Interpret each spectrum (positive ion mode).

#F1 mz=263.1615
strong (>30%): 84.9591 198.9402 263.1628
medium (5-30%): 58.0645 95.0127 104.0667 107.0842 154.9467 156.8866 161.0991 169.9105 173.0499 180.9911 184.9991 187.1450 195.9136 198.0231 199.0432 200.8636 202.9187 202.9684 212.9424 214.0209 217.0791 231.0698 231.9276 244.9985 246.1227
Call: No confident match or formula. Retention 791 s.

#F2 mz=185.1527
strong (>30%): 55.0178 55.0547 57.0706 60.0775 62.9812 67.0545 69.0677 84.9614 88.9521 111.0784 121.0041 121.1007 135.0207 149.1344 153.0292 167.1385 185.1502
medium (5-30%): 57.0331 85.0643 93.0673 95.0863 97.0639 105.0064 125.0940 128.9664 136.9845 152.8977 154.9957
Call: Ion formula C11H21O2+; adduct and structure open. A better scan would help confirm this. Much of the strong signal is not assigned to this ion. Retention 798 s.

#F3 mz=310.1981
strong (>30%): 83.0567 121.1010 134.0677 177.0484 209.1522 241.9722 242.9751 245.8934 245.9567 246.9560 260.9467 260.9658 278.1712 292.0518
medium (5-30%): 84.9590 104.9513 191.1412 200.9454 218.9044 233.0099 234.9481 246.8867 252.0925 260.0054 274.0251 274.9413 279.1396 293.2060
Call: Neutral losses: CH4O to 278.1712. Retention 798 s.

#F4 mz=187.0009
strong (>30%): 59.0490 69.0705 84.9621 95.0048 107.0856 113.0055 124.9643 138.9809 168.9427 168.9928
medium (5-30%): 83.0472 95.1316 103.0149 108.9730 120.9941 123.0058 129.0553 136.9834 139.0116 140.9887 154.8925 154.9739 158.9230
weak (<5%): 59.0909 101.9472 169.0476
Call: Ion formula probably C3H8O7P+. Much of the strong signal is not assigned to this ion. Retention 801 s.

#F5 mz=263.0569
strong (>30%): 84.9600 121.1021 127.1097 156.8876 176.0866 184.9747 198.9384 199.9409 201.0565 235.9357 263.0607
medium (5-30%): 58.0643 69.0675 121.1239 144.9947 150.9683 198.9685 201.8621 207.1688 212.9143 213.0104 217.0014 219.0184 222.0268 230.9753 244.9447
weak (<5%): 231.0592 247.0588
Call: Unknown. Retention 805 s.

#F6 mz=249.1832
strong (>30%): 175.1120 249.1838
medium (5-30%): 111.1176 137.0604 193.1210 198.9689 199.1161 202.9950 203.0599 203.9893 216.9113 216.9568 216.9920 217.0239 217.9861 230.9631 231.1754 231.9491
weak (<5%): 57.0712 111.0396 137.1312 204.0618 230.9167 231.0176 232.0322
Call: Neutral losses: C4H8 to 193.1210. Retention 806 s.

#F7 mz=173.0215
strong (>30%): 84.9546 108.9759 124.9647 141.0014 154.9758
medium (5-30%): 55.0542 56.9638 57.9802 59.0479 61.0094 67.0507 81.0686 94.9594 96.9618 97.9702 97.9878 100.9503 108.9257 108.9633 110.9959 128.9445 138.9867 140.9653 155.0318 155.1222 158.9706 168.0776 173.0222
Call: Ion formula probably C3H10O6P+. Much of the strong signal is not assigned to this ion. Retention 807 s.

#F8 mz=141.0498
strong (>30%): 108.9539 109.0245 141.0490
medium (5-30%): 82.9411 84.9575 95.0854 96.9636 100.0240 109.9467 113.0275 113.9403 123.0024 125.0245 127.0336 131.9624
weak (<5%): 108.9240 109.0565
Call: No confident match or formula. Retention 813 s.

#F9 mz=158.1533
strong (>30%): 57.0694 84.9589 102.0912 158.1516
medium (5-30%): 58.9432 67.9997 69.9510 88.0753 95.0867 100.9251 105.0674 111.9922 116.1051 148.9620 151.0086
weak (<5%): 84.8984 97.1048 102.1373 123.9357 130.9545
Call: Neutral losses: C3H6 to 116.1051, C4H8 to 102.0912. Retention 814 s.

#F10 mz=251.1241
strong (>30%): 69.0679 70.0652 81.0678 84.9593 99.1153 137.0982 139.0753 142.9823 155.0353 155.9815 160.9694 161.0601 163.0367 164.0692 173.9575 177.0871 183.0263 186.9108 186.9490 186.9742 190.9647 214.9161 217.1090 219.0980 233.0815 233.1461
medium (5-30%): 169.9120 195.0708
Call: Neutral losses: CH4O to 219.0980. Retention 823 s.

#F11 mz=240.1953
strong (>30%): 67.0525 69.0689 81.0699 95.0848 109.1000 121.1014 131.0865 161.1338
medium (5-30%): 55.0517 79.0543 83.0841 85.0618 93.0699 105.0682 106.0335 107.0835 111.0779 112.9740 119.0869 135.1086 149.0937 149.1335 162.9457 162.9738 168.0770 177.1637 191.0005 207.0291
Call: Ion formula probably C14H26NO2+. Retention 826 s.
Chance of each structure for C14H22O2 [M+NH4]+: Kobusone, CC1(C)CC2C(=O)CCC3OC3(C)CCC21, p=0.20; other, p=0.80
Annotated peaks: 177.1637 C13H21+ loss of CH5NO2; 161.1338 C12H17+ loss of C2H9NO2; 149.1335 C11H17+ loss of C3H9NO2; 131.0865 C10H11+; 121.1014 C9H13+; 119.0869 C9H11+; 95.0848 C7H11+; 93.0699 C7H9+; 81.0699 C6H9+; 79.0543 C6H7+; 69.0689 C5H9+

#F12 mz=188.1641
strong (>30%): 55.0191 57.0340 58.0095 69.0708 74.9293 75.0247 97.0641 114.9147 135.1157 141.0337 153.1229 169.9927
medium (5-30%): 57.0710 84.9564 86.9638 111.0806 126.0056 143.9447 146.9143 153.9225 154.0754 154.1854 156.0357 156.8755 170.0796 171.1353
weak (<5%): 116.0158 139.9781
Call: Ion formula probably C10H22NO2+. Much of the strong signal is not assigned to this ion. Retention 826 s.

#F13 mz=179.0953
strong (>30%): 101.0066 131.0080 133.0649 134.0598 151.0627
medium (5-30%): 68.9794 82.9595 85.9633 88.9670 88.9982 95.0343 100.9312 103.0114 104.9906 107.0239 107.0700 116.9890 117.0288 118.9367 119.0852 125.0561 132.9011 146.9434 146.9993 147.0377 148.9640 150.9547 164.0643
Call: Neutral losses: C2H4 to 151.0627. Retention 826 s.

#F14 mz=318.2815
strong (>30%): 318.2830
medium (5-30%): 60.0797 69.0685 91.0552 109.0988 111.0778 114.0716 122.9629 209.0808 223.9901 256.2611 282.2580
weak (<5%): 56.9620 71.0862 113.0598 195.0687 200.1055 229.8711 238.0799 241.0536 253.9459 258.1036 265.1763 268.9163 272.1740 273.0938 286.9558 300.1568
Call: Neutral losses: 2 H2O to 282.2580. Retention 827 s.

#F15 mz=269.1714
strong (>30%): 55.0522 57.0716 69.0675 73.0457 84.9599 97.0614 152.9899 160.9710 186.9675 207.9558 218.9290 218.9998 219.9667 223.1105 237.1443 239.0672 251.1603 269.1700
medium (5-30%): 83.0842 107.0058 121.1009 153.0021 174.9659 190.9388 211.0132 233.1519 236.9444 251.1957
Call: Neutral losses: H2O to 251.1603, CH4O to 237.1443. Retention 827 s.

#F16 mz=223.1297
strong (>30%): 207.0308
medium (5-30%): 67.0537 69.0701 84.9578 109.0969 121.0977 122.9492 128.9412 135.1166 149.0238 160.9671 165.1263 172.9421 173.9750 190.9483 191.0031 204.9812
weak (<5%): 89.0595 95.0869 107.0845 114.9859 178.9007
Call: No confident match or formula. Retention 828 s.

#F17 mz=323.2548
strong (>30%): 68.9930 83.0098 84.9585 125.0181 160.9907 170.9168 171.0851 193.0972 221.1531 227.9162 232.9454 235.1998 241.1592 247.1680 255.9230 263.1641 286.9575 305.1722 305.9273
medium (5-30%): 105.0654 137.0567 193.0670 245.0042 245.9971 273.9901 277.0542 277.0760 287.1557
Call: No annotation. Retention 828 s.

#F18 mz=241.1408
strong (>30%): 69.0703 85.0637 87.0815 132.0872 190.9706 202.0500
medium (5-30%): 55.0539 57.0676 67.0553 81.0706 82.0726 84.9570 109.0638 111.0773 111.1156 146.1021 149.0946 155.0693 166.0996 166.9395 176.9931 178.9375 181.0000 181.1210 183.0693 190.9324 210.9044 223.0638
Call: Not annotated. Retention 828 s.

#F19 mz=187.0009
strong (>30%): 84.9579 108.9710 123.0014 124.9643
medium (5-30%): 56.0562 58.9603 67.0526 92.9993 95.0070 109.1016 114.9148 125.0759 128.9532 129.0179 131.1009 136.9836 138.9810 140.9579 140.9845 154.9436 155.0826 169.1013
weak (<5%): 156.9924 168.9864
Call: Ion formula probably C3H8O7P+. Much of the strong signal is not assigned to this ion. Retention 832 s.

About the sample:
MS platform: 6545 Q-TOF LC/MS
Run type: blank
Data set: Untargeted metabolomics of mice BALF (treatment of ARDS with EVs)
Tags: BALF, Mouse, ARDS, Lung inflammation, Extracellular vesicles
Repository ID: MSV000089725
